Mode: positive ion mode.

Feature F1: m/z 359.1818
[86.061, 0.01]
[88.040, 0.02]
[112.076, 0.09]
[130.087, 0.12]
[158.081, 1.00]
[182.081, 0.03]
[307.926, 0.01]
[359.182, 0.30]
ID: Formula candidates: C16H27N2O7+ 0.72. The first would be C16H26N2O7 as [M+H]+. If C16H27N2O7+: main product ions: 158.081 C7H12NO3+, 130.087 C6H12NO2+, 112.076 C6H10NO+. It comes off at 102 s.

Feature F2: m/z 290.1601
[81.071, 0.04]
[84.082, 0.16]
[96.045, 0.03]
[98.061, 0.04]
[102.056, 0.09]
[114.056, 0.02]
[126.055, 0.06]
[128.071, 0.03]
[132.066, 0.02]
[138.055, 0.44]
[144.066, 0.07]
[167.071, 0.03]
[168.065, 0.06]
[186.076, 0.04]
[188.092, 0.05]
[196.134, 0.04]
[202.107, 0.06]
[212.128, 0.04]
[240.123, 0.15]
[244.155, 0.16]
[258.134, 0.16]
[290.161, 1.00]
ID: C13H24NO6+; most likely C13H23NO6 as [M+H]+. No structure assigned. It comes off at 145 s.
Fragment ions: 81.071 = C6H9+; 84.082 = C5H10N+; 96.045 = C5H6NO+; 98.061 = C5H8NO+; 102.056 = C4H8NO2+; 114.056 = C5H8NO2+; 126.055 = C6H8NO2+; 128.071 = C6H10NO2+; 132.066 = C5H10NO3+; 138.055 = C7H8NO2+; 144.066 = C6H10NO3+; 186.076 = C8H12NO4+; 196.134 = C11H18NO2+; 202.107 = C9H16NO4+; 212.128 = C11H18NO3+; 240.123 = C12H18NO4+; 244.155 = C12H22NO4+; 258.134 = C12H20NO5+; 290.161 = C13H24NO6+ (precursor)

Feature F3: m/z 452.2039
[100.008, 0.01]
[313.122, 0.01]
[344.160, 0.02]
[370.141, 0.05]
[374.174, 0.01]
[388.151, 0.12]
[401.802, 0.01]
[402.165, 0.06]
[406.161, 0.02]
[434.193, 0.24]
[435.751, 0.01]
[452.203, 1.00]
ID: Tentative composition C19H32NO11+. What was isolated is the M+2 isotope of that ion. It comes off at 146 s.

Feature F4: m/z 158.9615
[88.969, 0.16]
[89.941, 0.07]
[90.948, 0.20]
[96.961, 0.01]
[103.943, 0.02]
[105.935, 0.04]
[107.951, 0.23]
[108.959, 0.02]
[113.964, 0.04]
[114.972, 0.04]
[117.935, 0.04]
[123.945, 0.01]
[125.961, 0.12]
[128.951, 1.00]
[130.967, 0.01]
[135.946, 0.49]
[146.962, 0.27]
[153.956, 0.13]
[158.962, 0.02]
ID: Reads as inorganic or metal-containing ion. It comes off at 100 s.

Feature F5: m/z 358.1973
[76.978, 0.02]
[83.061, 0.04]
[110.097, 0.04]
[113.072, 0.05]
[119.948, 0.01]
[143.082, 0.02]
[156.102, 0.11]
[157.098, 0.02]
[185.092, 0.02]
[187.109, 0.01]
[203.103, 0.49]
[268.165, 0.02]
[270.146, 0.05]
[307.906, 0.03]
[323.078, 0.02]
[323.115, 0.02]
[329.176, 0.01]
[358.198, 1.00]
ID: Formula candidates: C16H28N3O6+ 0.66. The first would be C16H27N3O6 as [M+H]+. If C16H28N3O6+: fragment formulas: 270.146 C12H20N3O4+, 203.103 C8H15N2O4+, 185.092 C8H13N2O3+, 156.102 C8H14NO2+, 143.082 C6H11N2O2+, 113.072 C5H9N2O+, 110.097 C7H12N+, 83.061 C4H7N2+. It comes off at 108 s.

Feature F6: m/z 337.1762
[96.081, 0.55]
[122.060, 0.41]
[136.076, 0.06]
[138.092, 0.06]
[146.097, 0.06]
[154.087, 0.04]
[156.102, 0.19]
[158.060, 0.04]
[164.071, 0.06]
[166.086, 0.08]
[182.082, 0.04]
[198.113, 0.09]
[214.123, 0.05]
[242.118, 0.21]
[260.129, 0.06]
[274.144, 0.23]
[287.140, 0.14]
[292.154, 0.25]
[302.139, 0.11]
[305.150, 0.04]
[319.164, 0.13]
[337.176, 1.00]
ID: Tentative composition C17H25N2O5+. It comes off at 138 s.
Fragment ions: 96.081 = C6H10N+; 122.060 = C7H8NO+; 136.076 = C8H10NO+; 138.092 = C8H12NO+; 146.097 = C10H12N+; 154.087 = C8H12NO2+; 156.102 = C8H14NO2+; 158.060 = C10H8NO+; 164.071 = C9H10NO2+; 166.086 = C9H12NO2+; 182.082 = C9H12NO3+; 198.113 = C10H16NO3+; 214.123 = C14H16NO+; 242.118 = C15H16NO2+; 260.129 = C15H18NO3+; 274.144 = C16H20NO3+; 287.140 = C16H19N2O3+; 302.139 = C17H20NO4+; 305.150 = C16H21N2O4+; 337.176 = C17H25N2O5+ (precursor)

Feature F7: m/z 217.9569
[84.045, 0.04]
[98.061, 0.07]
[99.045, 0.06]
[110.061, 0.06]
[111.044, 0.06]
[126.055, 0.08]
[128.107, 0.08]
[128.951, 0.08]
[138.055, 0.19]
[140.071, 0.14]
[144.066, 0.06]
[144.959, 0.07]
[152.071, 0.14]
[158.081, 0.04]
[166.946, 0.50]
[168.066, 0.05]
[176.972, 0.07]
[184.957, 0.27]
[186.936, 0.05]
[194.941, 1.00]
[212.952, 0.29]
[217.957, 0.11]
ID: Likely iron adduct ion: FeC5H8NO3S+. It comes off at 56 s.

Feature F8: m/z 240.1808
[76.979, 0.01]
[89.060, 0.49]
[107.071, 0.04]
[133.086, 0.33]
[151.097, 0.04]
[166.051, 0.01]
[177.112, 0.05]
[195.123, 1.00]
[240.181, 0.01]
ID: Likely 3,6,9,12-Tetraoxatetradecan-1-ol, CCOCCOCCOCCOCCO (C10H22O5, [M+NH4]+). It comes off at 79 s.
Fragment ions: 89.060 = C4H9O2+; 107.071 = C4H11O3+ (piece *OCCOCCO); 177.112 = C8H17O4+; 195.123 = C8H19O5+; 240.181 = C10H26NO5+ (precursor)
Chance of each structure for C10H22O5 [M+NH4]+: 3,6,9,12-Tetraoxatetradecan-1-ol, CCOCCOCCOCCOCCO (0.73); not listed (0.27)

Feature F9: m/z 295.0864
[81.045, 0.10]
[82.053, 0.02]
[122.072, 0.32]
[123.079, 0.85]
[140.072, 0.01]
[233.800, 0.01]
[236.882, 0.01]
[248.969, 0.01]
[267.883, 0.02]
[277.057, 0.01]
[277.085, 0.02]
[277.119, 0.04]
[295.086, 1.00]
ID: C12H15N4O3S+; most likely C12H14N4O3S as [M+H]+. No structure assigned. It comes off at 63 s.
Fragment ions: 81.045 = C4H5N2+; 122.072 = C6H8N3+; 123.079 = C6H9N3+•; 295.086 = C12H15N4O3S+ (precursor)
Chance of each structure for C12H14N4O3S [M+H]+: Cc1ncc(Cn2c(C)c(CC(=O)O)sc2=O)c(N)n1 (in silico) (0.14); Cc1ncc(C[n+]2csc(C(O)C(=O)[O-])c2C)c(N)n1 (in silico) (0.03); not listed (0.83)

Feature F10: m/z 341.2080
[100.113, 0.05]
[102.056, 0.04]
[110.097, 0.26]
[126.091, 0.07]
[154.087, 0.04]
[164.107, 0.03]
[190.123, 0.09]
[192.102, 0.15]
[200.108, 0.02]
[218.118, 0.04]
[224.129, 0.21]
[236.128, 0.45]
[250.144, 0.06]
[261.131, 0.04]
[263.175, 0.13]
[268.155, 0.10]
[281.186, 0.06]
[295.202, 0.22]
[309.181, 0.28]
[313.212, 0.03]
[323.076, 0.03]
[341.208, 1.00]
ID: Formula candidates: C17H29N2O5+ 0.79. The first would be C17H28N2O5 as [M+H]+. If C17H29N2O5+: peaks explained: 309.181 C16H25N2O4+, 295.202 C16H27N2O3+, 268.155 C14H22NO4+, 263.175 C15H23N2O2+, 250.144 C14H20NO3+, 236.128 C13H18NO3+, 224.129 C12H18NO3+, 192.102 C11H14NO2+, 190.123 C12H16NO+, 164.107 C10H14NO+, 154.087 C8H12NO2+, 126.091 C7H12NO+, 110.097 C7H12N+, 102.056 C4H8NO2+, 100.113 C6H14N+. It comes off at 148 s.

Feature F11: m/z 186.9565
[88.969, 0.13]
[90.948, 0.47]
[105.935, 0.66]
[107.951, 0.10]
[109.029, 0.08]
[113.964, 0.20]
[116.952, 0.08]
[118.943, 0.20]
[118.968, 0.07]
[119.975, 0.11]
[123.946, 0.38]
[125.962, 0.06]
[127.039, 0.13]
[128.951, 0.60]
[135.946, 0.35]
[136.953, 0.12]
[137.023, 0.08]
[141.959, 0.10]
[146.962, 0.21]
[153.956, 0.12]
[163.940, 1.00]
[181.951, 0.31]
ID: Reads as inorganic or metal-containing ion. It comes off at 95 s.

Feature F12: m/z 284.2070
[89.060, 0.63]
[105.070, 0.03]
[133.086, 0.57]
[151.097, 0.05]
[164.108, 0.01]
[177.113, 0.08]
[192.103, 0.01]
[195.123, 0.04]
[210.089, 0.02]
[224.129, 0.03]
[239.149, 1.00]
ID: [M+NH4]+ of C12H26O6; best candidate, uncertain: 3,6,9,12,15-Pentaoxaheptadecan-1-ol, CCOCCOCCOCCOCCOCCO. It comes off at 137 s.
Fragment ions: 89.060 = C4H9O2+; 133.086 = C6H13O3+; 151.097 = C6H15O4+; 239.149 = C10H23O6+
Chance of each structure for C12H26O6 [M+NH4]+: 3,6,9,12,15-Pentaoxaheptadecan-1-ol, CCOCCOCCOCCOCCOCCO (0.55); not listed (0.45)

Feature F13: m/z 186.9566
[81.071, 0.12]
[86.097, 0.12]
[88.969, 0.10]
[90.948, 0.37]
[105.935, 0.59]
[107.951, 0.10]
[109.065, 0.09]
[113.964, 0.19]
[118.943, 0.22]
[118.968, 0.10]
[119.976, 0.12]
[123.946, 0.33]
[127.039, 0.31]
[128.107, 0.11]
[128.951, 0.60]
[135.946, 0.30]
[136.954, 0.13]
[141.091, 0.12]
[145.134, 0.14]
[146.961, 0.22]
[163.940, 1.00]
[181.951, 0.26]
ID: Reads as inorganic or metal-containing ion. It comes off at 121 s.

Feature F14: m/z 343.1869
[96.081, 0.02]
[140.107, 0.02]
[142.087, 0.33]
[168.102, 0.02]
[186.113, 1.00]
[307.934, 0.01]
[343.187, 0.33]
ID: Tentative composition C16H27N2O6+. It comes off at 115 s.
Fragment ions: 142.087 = C7H12NO2+; 186.113 = C9H16NO3+; 343.187 = C16H27N2O6+ (precursor)

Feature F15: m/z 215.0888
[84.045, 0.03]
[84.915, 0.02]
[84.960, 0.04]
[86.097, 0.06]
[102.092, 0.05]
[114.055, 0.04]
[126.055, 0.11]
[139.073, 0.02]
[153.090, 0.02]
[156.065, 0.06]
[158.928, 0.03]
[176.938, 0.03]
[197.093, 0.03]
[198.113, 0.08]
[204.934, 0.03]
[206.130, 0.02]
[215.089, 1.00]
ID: Unknown. It comes off at 59 s.

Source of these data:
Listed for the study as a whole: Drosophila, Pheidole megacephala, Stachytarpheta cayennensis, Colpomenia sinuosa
Acquired on: Q Exactive
Sample metadata: method: C18 reverse phase, positive mode, Q Exactive; material: seawater dissolved organic matter; latitude and longitude as deposited: 21.63 N, 158.04 W; extract: methanol (100%)
Project: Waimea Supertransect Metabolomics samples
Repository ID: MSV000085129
